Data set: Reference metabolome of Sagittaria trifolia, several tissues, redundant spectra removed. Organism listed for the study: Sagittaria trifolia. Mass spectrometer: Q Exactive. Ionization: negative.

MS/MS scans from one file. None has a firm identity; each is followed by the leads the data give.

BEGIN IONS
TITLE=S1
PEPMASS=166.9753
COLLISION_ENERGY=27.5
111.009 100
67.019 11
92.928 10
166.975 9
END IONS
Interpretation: Unassigned.

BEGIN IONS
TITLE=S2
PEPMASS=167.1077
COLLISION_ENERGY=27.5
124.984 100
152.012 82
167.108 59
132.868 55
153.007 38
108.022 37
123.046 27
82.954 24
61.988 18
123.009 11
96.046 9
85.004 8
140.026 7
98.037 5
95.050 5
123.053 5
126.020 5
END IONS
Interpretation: Tentative composition C10H15O2-. Some main peaks are unassigned, so the spectrum may be mixed.

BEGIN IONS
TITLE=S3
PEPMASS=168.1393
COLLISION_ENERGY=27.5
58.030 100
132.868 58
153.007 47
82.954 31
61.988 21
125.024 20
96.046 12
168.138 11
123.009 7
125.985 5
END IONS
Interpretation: By mass alone: 96.046 C5H6NO-, 58.030 C2H4NO-.

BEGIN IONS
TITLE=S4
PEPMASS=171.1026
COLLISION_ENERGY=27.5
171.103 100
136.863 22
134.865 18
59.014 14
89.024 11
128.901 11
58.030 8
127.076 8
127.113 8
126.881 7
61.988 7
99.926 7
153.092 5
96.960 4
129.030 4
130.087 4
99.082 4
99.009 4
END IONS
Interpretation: Ion formula C9H15O3-; adduct and structure open.

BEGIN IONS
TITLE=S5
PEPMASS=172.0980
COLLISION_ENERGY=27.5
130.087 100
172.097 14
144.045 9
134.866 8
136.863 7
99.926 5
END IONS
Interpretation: [M-H]- of C8H15NO3; a weak lead is N-acetyl-l-leucine, CC(=O)NC(CC(C)C)C(=O)O or something close to it. Class: Carboxylic acids and derivatives.
Ranked candidates for C8H15NO3 [M-H]-: 51% N-acetyl-l-leucine, CC(=O)NC(CC(C)C)C(=O)O | 19% N-Acetyl-allo-isoleucine, CCC(C)C(NC(C)=O)C(=O)O | 30% not listed
Peak formulas, by exact mass: m/z 130.087 C6H12NO2- loss of C2H2O | m/z 172.097 C8H14NO3- precursor

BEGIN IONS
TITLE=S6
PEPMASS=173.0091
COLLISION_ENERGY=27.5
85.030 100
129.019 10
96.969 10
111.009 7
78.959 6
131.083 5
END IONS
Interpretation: [M-H]- of C6H6O6, probably Aconitic acid, O=C(O)C=C(CC(=O)O)C(=O)O.
Ranked candidates for C6H6O6 [M-H]-: 86% Aconitic acid, O=C(O)C=C(CC(=O)O)C(=O)O | 14% not listed
Peak formulas, by exact mass: m/z 85.030 C4H5O2- loss of C2O4 | m/z 111.009 C5H3O3- loss of CH2O3 | m/z 129.019 C5H5O4- loss of CO2

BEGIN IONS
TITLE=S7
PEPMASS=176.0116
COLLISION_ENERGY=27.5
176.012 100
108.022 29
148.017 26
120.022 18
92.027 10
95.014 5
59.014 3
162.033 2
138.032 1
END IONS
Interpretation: Tentative formulas, best first: C5H7NO4P- (score 0.27, explains 70%). Precursor loses CO to 148.017. By mass alone: 95.014 C5H3O2-, 59.014 C2H3O2-.

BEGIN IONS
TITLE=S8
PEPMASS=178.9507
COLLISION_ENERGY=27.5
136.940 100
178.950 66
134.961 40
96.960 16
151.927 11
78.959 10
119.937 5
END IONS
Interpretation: Likely inorganic or metal-containing ion.

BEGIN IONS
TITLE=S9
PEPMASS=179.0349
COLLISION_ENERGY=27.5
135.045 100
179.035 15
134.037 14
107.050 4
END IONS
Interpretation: [M-H]- of C9H8O4, probably Caffeic acid, O=C(O)C=Cc1ccc(O)c(O)c1. Class: Cinnamic acids and derivatives.
Ranked candidates for C9H8O4 [M-H]-: 86% Caffeic acid, O=C(O)C=Cc1ccc(O)c(O)c1 | 14% not listed
Peak formulas, by exact mass: m/z 107.050 C7H7O- loss of C2O3 | m/z 134.037 C8H6O2-• | m/z 135.045 C8H7O2- loss of CO2 | m/z 179.035 C9H7O4- precursor

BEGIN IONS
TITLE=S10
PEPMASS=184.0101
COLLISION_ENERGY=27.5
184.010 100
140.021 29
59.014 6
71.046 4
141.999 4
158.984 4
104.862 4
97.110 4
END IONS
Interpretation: Precursor loses C2H2O to 141.999, CO2 to 140.021.

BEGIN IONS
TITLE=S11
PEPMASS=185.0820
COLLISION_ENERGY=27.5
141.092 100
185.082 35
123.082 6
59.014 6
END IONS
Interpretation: C9H13O4-; most likely C9H14O4 as [M-H]-. No structure assigned.
Ranked candidates for C9H14O4 [M-H]-: 8% 1,1-Cyclopentanediacetic acid, O=C(O)CC1(CC(=O)O)CCCC1 | 5% Gabapentin Related Compound E, O=C(O)CC1(C(=O)O)CCCCC1 | 3% 3-(Carboxymethyl)-2,2-dimethylcyclobutanecarboxylic acid, CC1(C)C(CC(=O)O)CC1C(=O)O | 84% not listed
Peak formulas, by exact mass: m/z 59.014 C2H3O2- | m/z 123.082 C8H11O- loss of CH2O3 | m/z 141.092 C8H13O2- loss of CO2 | m/z 185.082 C9H13O4- precursor

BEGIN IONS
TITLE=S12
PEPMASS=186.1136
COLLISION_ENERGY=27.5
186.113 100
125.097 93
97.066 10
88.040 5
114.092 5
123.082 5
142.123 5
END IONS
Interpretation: Tentatively 9-amino-9-oxononanoic acid, NC(=O)CCCCCCCC(=O)O (C9H17NO3, [M-H]-).
Ranked candidates for C9H17NO3 [M-H]-: 60% 9-amino-9-oxononanoic acid, NC(=O)CCCCCCCC(=O)O | 4% 8-amino-2-methyl-8-oxooctanoic acid, CC(CCCCCC(N)=O)C(=O)O | 36% not listed
Peak formulas, by exact mass: m/z 88.040 C3H6NO2- loss of C6H10O | m/z 97.066 C6H9O- loss of C3H7NO2 | m/z 114.092 C6H12NO- loss of C3H4O2 | m/z 123.082 C8H11O- loss of CH5NO2 | m/z 125.097 C8H13O- loss of CH3NO2 | m/z 142.123 C8H16NO- loss of CO2 | m/z 186.113 C9H16NO3- precursor

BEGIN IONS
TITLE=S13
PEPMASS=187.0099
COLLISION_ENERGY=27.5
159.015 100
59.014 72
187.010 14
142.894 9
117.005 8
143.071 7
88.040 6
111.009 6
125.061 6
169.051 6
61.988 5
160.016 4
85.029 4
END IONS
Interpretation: Precursor loses CO to 159.015.

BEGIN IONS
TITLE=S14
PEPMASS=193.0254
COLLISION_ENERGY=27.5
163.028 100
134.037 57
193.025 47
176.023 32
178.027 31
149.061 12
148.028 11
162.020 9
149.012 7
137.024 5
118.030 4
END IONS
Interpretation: C8H5N2O4-; most likely C8H6N2O4 as [M-H]-. No structure assigned.

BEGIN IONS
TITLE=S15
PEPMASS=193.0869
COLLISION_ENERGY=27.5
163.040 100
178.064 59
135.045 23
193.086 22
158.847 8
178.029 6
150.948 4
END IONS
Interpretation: Tentatively Methoxyeugenol, C=CCc1cc(OC)c(O)c(OC)c1 (C11H14O3, [M-H]-). Class: Phenols.
Ranked candidates for C11H14O3 [M-H]-: 64% Methoxyeugenol, C=CCc1cc(OC)c(O)c(OC)c1 | 4% COc1c(C(C)C)ccc(O)cc1=O | 32% not listed
Peak formulas, by exact mass: m/z 135.045 C8H7O2- loss of C3H6O | m/z 163.040 C9H7O3- loss of C2H6 | m/z 178.064 C10H10O3-• | m/z 193.086 C11H13O3- precursor

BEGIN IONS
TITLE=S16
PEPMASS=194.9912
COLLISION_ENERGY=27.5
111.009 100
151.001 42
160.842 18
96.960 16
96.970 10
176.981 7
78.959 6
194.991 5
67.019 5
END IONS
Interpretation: Precursor loses CO2 to 151.001. By mass alone: 111.009 C5H3O3-.

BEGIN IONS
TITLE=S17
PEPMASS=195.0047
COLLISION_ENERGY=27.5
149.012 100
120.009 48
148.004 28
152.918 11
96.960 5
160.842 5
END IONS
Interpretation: C7H3N2O5-; most likely C7H4N2O5 as [M-H]-. No structure assigned.

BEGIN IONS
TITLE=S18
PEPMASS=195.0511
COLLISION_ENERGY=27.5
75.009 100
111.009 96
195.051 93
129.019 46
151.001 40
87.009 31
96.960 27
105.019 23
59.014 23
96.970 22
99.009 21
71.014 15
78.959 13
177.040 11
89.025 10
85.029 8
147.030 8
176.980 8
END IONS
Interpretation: [M-H]- of C6H12O7; probably Gluconic acid, O=C(O)C(O)C(O)C(O)C(O)CO or a near isomer. Class: Organooxygen compounds.
Ranked candidates for C6H12O7 [M-H]-: 86% Gluconic acid, O=C(O)C(O)C(O)C(O)C(O)CO | 14% not listed
Peak formulas, by exact mass: m/z 59.014 C2H3O2- | m/z 71.014 C3H3O2- | m/z 75.009 C2H3O3- | m/z 85.029 C4H5O2- | m/z 87.009 C3H3O3- | m/z 89.025 C3H5O3- | m/z 99.009 C4H3O3- loss of C2H8O4 | m/z 105.019 C3H5O4- loss of C3H6O3 | m/z 111.009 C5H3O3- loss of CH8O4 | m/z 129.019 C5H5O4- loss of CH6O3 | m/z 147.030 C5H7O5- loss of CH4O2 | m/z 177.040 C6H9O6- loss of H2O | m/z 195.051 C6H11O7- precursor

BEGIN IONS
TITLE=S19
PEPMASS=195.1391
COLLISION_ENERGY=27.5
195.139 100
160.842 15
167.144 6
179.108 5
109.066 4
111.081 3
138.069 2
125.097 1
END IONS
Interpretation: C12H19O2-; most likely C12H20O2 as [M-H]-. No structure assigned.
Peak formulas, by exact mass: m/z 109.066 C7H9O- loss of C5H10O | m/z 111.081 C7H11O- loss of C5H8O | m/z 125.097 C8H13O- loss of C4H6O | m/z 138.069 C8H10O2-• | m/z 167.144 C11H19O- loss of CO | m/z 179.108 C11H15O2- loss of CH4 | m/z 195.139 C12H19O2- precursor

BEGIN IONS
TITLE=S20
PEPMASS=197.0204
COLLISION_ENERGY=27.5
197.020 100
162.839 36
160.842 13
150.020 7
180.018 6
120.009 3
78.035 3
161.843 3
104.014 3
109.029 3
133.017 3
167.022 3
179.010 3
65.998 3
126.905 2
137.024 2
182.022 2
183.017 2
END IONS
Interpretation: C7H5N2O5-; most likely C7H6N2O5 as [M-H]-. No structure assigned.

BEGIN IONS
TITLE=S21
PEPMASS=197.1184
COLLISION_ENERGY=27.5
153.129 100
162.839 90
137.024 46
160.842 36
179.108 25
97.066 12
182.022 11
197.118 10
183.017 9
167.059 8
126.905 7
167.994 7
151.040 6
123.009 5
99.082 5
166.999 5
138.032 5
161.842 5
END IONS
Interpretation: Precursor loses H2O to 179.108, CO2 to 153.129. By mass alone: 153.129 C10H17O-, 99.082 C6H11O-, 97.066 C6H9O-.

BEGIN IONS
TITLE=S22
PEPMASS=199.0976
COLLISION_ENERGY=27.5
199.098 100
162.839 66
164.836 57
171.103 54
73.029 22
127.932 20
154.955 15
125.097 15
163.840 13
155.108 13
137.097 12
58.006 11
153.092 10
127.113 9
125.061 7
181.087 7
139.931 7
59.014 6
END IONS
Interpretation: Ion formula C10H15O4-; adduct and structure open.

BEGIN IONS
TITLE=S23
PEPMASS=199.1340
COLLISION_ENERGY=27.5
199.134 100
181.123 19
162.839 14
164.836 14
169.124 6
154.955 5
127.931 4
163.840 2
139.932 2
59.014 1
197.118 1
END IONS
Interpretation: A weak lead: FA 11:1;O, C11H20O3, [M-H]-.

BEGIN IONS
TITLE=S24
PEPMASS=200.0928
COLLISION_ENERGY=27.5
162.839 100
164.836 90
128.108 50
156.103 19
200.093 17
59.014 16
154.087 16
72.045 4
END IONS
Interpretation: Tentative composition C9H14NO4-.

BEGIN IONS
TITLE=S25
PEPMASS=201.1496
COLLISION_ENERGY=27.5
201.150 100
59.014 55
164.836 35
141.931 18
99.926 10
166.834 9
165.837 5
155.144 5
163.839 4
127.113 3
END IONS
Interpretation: Tentative composition C11H21O3-.
